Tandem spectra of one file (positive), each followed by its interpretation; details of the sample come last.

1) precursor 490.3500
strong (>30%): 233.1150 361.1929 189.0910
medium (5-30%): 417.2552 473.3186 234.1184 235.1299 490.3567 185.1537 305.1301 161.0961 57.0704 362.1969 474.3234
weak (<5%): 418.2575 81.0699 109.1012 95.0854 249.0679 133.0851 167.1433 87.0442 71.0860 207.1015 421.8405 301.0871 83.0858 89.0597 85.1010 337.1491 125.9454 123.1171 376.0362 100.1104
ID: Best ion formula, uncertain: C29H48NO5+. This scan alone may not settle the call. Retention time: 5.7 min.

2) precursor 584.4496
strong (>30%): 293.1745 [C17H25O4+] 149.0962 [C10H13O+] 167.1066 [C10H15O2+] 195.1017 [C11H15O3+] 81.0701 [C6H9+] 183.1023 [C10H15O3+] 59.0496 [C3H7O+] 99.0442 [C5H7O2+] 111.0806 [C7H11O+] 275.1648 [C17H23O3+] 57.0705 [C4H9+] 57.0339 [C3H5O+] 95.0856 [C7H11+] 163.1116 [C11H15O+]
medium (5-30%): 107.0855 [C8H11+] 283.2823 109.1012 [C8H13+] 89.0598 549.4136 [C33H57O6+ loss of H2O + NH3] 139.0755 [C8H11O2+] 165.0914 [C10H13O2+] 125.0961 [C8H13O+] 137.0960 [C9H13O+] 135.1169 [C10H15+] 71.0860 [C5H11+] 97.0649 [C6H9O+] 95.0492 [C6H7O+] 109.0650 [C7H9O+] 282.2787 [C18H36NO+] 121.1012 [C9H13+] 87.0442 [C4H7O2+] 151.1117 [C10H15O+] 125.0597 [C7H9O2+] 423.3594 294.1780 119.0857 [C9H11+]
ID: Best ion formula, uncertain: C33H62NO7+. Retention time: 5.7 min.

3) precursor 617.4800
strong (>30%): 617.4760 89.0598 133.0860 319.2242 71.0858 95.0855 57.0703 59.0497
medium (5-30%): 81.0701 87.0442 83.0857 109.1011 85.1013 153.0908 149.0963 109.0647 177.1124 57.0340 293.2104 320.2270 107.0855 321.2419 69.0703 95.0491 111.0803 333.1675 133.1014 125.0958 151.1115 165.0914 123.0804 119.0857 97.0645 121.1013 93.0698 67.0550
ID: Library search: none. No formula scored well. Low-mass fragments fit 133.1014 C10H13+, 121.1013 C9H13+, 119.0857 C9H11+, 109.1011 C8H13+, 107.0855 C8H11+, 95.0855 C7H11+, 93.0698 C7H9+, 89.0598 C4H9O2+, 87.0442 C4H7O2+, 85.1013 C6H13+, 83.0857 C6H11+, 81.0701 C6H9+, 71.0858 C5H11+, 69.0703 C5H9+, 67.0550 C5H7+, 59.0497 C3H7O+, 57.0703 C4H9+, 57.0340 C3H5O+. Commonly read as 89.0598 (polyethylene glycol unit), though other structures fit. Retention time: 5.7 min.

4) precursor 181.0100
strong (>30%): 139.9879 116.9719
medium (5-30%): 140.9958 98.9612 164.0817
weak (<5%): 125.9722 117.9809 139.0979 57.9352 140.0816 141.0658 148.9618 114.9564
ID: Reads as inorganic or metal-containing ion. This scan alone may not settle the call. Retention time: 5.7 min.

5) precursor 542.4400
strong (>30%): 81.0701 [C6H9+] 209.1176 [C12H17O3+] 111.0805 [C7H11O+] 71.0859 [C5H11+] 60.0449 95.0493 [C6H7O+] 223.0973 [C12H15O4+] 97.0648 [C6H9O+] 140.0703 95.0855 [C7H11+] 158.0815 [C7H12NO3+] 57.0704 [C4H9+] 167.1058 [C10H15O2+] 149.0960 [C10H13O+] 99.0441 [C5H7O2+] 191.1067 [C12H15O2+] 205.0861 [C12H13O3+] 89.0597 85.1012 [C6H13+] 177.0918 [C11H13O2+] 542.4407 [precursor] 151.1117 [C10H15O+] 69.0703 [C5H9+] 101.0598 [C5H9O2+]
medium (5-30%): 223.1328 [C13H19O3+] 135.0804 [C9H11O+] 181.0863 [C10H13O3+] 176.0915 [C7H14NO4+] 83.0494 [C5H7O+] 127.0390 [C6H7O3+] 109.1012 [C8H13+] 83.0857 [C6H11+] 81.0337 [C5H5O+] 87.0440 [C4H7O2+] 123.1170 [C9H15+] 133.0859
ID: Best ion formula, uncertain: C31H60NO6+. This scan alone may not settle the call. Retention time: 5.8 min.

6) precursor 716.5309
strong (>30%): 227.1280 [C12H19O4+] 101.0598 [C5H9O2+] 125.0961 [C8H13O+] 189.1122 [C9H17O4+] 97.1013 [C7H13+] 59.0497 [C3H7O+] 397.2221 415.2315 [C21H35O8+] 57.0704 [C4H9+]
medium (5-30%): 81.0700 [C6H9+] 89.0598 71.0858 [C5H11+] 107.0854 [C8H11+] 511.3984 [C30H55O6+] 83.0857 [C6H11+] 95.0856 [C7H11+] 153.0913 [C9H13O2+] 109.1012 [C8H13+] 67.0546 [C5H7+] 171.1013 [C9H15O3+] 121.1010 [C9H13+] 245.1380 [C12H21O5+] 228.1307 87.0443 [C4H7O2+] 135.0807 [C9H11O+] 57.0339 [C3H5O+] 55.0547 [C4H7+] 93.0698 [C7H9+] 133.0862 95.0493 [C6H7O+] 69.0702 [C5H9+] 167.1070 [C10H15O2+] 125.0596 [C7H9O2+] 111.0804 [C7H11O+] 85.1015 [C6H13+] 562.1121
ID: Best ion formula, uncertain: C39H74NO10+. Retention time: 5.8 min.

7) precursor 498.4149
strong (>30%): 99.0441 [C5H7O2+] 211.1330 [C12H19O3+] 193.1222 [C12H17O2+] 175.1115 [C12H15O+] 133.1012 [C10H13+] 101.0598 [C5H9O2+] 85.0649 [C5H9O+] 113.0597 [C6H9O2+]
medium (5-30%): 81.0701 [C6H9+] 87.0441 [C4H7O2+] 119.0856 [C9H11+] 147.1169 [C11H15+] 129.0545 [C6H9O3+] 151.1120 [C10H15O+] 179.1066 [C11H15O2+] 55.0548 [C4H7+] 83.0856 [C6H11+] 137.0962 [C9H13O+] 105.0701 [C8H9+] 93.0701 [C7H9+] 157.1013 [C12H13+] 212.1363 95.0855 [C7H11+] 83.0492 [C5H7O+] 165.1274 [C11H17O+] 79.0544 [C6H7+] 109.1010 [C8H13+] 197.1169 [C11H17O3+] 194.1256 67.0546 [C5H7+] 447.3457 107.0855 [C8H11+] 57.0703 [C4H9+]
weak (<5%): 69.0702 [C5H9+] 176.1160 161.0959 [C11H13O+]
ID: Best ion formula, uncertain: C29H56NO5+. This ion alone may not settle the call. Retention time: 5.8 min.

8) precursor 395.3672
strong (>30%): 395.3679 [precursor] 145.1012 [C11H13+] 81.0701 [C6H9+] 159.1170 [C12H15+] 147.1169 [C11H15+] 133.1012 [C10H13+] 95.0856 [C7H11+] 71.0859 [C5H11+] 57.0704 [C4H9+] 69.0703 [C5H9+]
medium (5-30%): 105.0700 [C8H9+] 109.1013 [C8H13+] 83.0857 [C6H11+] 85.1014 [C6H13+] 173.1325 [C13H17+] 97.1013 [C7H13+] 107.0856 [C8H11+] 131.0856 [C10H11+] 123.1169 [C9H15+] 119.0856 [C9H11+] 93.0699 [C7H9+] 161.1324 [C12H17+] 121.1013 [C9H13+] 111.1170 [C8H15+] 67.0547 [C5H7+] 157.1014 [C12H13+] 199.1482 [C15H19+ loss of C14H28] 135.1167 [C10H15+] 213.1641 [C16H21+ loss of C13H26] 117.0698 [C9H9+] 255.2103 [C19H27+ loss of C10H20] 160.1203 187.1482 [C14H19+] 149.1326 [C11H17+] 146.1046 55.0547 [C4H7+]
ID: C29H47+; most likely C29H50O2 as [M+H-2H2O]+. No structure assigned. Retention time: 5.8 min.

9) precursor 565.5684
strong (>30%): 282.2782 [C18H36NO+] 310.3091 [C20H40NO+] 309.3257 [C20H41N2+]
medium (5-30%): 281.2948 [C18H37N2+] 299.3060 [C18H39N2O+] 171.1380 [C10H19O2+] 327.3370 [C20H43N2O+] 311.3140 71.0857 [C5H11+] 283.2816 57.0704 [C4H9+] 89.0596 565.5633 [precursor] 59.0497 [C3H7O+] 85.1013 [C6H13+] 81.0700 [C6H9+]
weak (<5%): 95.0854 [C7H11+] 300.3069 133.0861 97.0648 [C6H9O+] 109.0650 69.0704 109.1010 93.0698 125.0965 83.0857 95.0491 135.0800 203.1057 67.0547 264.2683 218.7767 133.1007 167.0712 149.1335 123.0802
ID: Likely N-[2-(hexadecanoylamino)ethyl]octadecanamide, CCCCCCCCCCCCCCCCCC(=O)NCCNC(=O)CCCCCCCCCCCCCCC or a close isomer (C36H72N2O2, [M+H]+). Retention time: 5.8 min.
Chance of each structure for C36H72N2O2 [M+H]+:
  N-[2-(hexadecanoylamino)ethyl]octadecanamide, CCCCCCCCCCCCCCCCCC(=O)NCCNC(=O)CCCCCCCCCCCCCCC (71%)
  something else (29%)

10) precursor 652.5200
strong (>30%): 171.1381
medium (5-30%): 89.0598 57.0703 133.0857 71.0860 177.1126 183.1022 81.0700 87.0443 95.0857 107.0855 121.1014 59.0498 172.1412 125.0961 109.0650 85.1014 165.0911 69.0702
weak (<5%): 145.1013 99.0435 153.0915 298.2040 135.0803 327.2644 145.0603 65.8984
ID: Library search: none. No formula scored well. Low-mass fragments fit 121.1014 C9H13+, 107.0855 C8H11+, 95.0857 C7H11+, 89.0598 C4H9O2+, 87.0443 C4H7O2+, 85.1014 C6H13+, 81.0700 C6H9+, 71.0860 C5H11+, 69.0702 C5H9+, 59.0498 C3H7O+, 57.0703 C4H9+. Commonly read as 89.0598 (polyethylene glycol unit), though other structures fit. Retention time: 5.8 min.

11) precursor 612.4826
strong (>30%): 153.0911 [C9H13O2+] 437.3634 [C27H49O4+ loss of C8H17NO3] 111.0804 [C7H11O+] 81.0700 [C6H9+] 183.1015 [C10H15O3+] 93.0702 [C7H9+] 95.0856 [C7H11+] 57.0704 [C4H9+] 99.0442 [C5H7O2+] 438.3658 293.1744 [C17H25O4+] 89.0597 121.1015 [C9H13+] 71.0857 [C5H11+] 109.1010 [C8H13+] 149.0961 [C10H13O+]
medium (5-30%): 275.1638 [C17H23O3+] 107.0855 [C8H11+] 95.0491 [C6H7O+] 59.0496 [C3H7O+] 119.0854 [C9H11+] 57.0340 [C3H5O+] 137.0960 [C9H13O+] 109.0648 [C7H9O+] 151.1115 [C10H15O+] 83.0858 [C6H11+] 411.3621 97.0649 [C6H9O+] 165.0911 [C10H13O2+] 133.1011 [C10H13+] 97.1010 [C7H13+] 87.0441 [C4H7O2+] 195.1008 [C11H15O3+] 123.1165 [C9H15+] 125.0958 [C8H13O+] 163.1114 [C11H15O+]
ID: C35H66NO7+; most likely C35H62O7 as [M+NH4]+. No structure assigned. This scan alone may not settle the call. Retention time: 5.8 min.

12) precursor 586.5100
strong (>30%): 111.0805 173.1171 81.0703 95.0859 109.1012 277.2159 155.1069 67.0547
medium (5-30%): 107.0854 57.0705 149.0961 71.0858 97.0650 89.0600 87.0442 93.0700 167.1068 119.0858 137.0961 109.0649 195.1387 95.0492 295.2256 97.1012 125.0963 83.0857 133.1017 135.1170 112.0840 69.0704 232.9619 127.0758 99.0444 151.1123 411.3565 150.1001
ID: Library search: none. No formula scored well. Low-mass fragments fit 151.1123 C10H15O+, 135.1170 C10H15+, 133.1017 C10H13+, 127.0758 C7H11O2+, 119.0858 C9H11+, 109.1012 C8H13+, 107.0854 C8H11+, 99.0444 C5H7O2+, 97.1012 C7H13+, 95.0859 C7H11+, 93.0700 C7H9+, 89.0600 C4H9O2+, 87.0442 C4H7O2+, 83.0857 C6H11+, 81.0703 C6H9+, 71.0858 C5H11+, 69.0704 C5H9+, 67.0547 C5H7+, 57.0705 C4H9+. Retention time: 5.8 min.

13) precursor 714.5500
strong (>30%): 262.2526 [C18H32N+] 101.0598 [C5H9O2+]
medium (5-30%): 59.0496 [C3H7O+] 263.2556 516.4806 [C34H62NO2+ loss of C6H14O7] 81.0702 [C6H9+] 89.0600 95.0856 [C7H11+] 87.0443 [C4H7O2+] 121.1016 [C9H13+] 107.0857 [C8H11+] 111.0809 [C7H11O+] 71.0859 [C5H11+] 119.0858 [C9H11+] 250.2537 [C17H32N+] 93.0699 [C7H9+]
weak (<5%): 133.1010 [C10H13+] 135.0807 [C9H11O+] 109.1014 [C8H13+] 167.1069 [C10H15O2+] 149.0956 [C10H13O+] 57.0705 [C4H9+] 117.0913 [C6H13O2+] 85.1014 [C6H13+] 95.0492 [C6H7O+] 109.0646 [C7H9O+] 183.1020 [C10H15O3+] 69.0704 [C5H9+] 135.1167 [C10H15+] 67.0547 147.1175 97.0650 99.0439 137.0960 375.1341 165.0915
ID: A weak lead: HexCer 34:2;O3, C40H75NO9, [M+H]+. Retention time: 5.8 min.

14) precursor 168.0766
strong (>30%): 150.0661 [C7H8N3O+ loss of H2O] 168.0767 [precursor] 126.0662 [C5H8N3O+ loss of C2H2O] 125.0821
medium (5-30%): 127.0614 85.0397 [C3H5N2O+ loss of C4H5NO] 124.0870 [C6H10N3+ loss of CO2] 127.0502 [C5H7N2O2+ loss of C2H3N] 127.9677 125.9719 125.0905 84.9458 102.9561 151.0699 84.0446 [C4H6NO+ loss of C3H4N2O] 110.0599 [C6H8NO+ loss of CH2N2O]
weak (<5%): 104.9517 149.0706 118.9673 116.9717 89.0597 59.0609 86.9411 109.0396
ID: C7H10N3O2+; most likely C7H9N3O2 as [M+H]+. No structure assigned. Retention time: 5.9 min.

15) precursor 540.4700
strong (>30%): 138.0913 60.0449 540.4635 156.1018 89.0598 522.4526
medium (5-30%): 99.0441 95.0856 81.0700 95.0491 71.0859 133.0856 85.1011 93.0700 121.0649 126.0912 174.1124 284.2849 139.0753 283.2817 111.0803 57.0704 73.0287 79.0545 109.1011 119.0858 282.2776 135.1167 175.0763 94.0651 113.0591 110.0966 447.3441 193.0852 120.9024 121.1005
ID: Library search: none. No formula scored well. Low-mass fragments fit 135.1167 C10H15+, 121.1005 C9H13+, 119.0858 C9H11+, 110.0966 C7H12N+, 109.1011 C8H13+, 95.0856 C7H11+, 94.0651 C6H8N+, 93.0700 C7H9+, 89.0598 C4H9O2+, 85.1011 C6H13+, 81.0700 C6H9+, 79.0545 C6H7+, 73.0287 C3H5O2+, 71.0859 C5H11+, 60.0449 C2H6NO+, 57.0704 C4H9+. Commonly read as 89.0598 (polyethylene glycol unit), though other structures fit. Retention time: 5.9 min.

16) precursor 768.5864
strong (>30%): 59.0496 [C3H7O+] 260.2375 [C18H30N+] 95.0855 [C7H11+] 243.2105 [C18H27+] 81.0701 [C6H9+] 87.0441 [C4H7O2+]
medium (5-30%): 89.0597 67.0545 [C5H7+] 115.0754 [C6H11O2+] 117.0910 [C6H13O2+] 159.1174 [C12H15+] 57.0340 [C3H5O+] 109.1010 [C8H13+] 107.0856 [C8H11+] 261.2408 119.0856 [C9H11+] 447.3485 [C28H47O4+] 97.0647 [C6H9O+] 82.0654 [C5H8N+] 85.1016 [C6H13+] 278.2491 [C18H32NO+] 93.0699 [C7H9+] 117.0703 [C9H9+] 69.0704 [C5H9+] 167.1069 [C10H15O2+] 71.0495 [C4H7O+] 57.0703 [C4H9+] 79.0543 [C6H7+] 123.1168 [C9H15+] 83.0855 [C6H11+] 71.0858 [C5H11+] 91.0548 [C7H7+] 296.2999 128.0292 133.1012 [C10H13+] 85.0650 [C5H9O+]
ID: Best ion formula, uncertain: C44H83NO7P+. This scan alone may not settle the call. Retention time: 5.9 min.

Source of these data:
Organism: Homo sapiens
Mass spectrometer: Q Exactive
Extract: ethanol-water (9:1)
Time: day 5
Material: oral cavity swab
Method: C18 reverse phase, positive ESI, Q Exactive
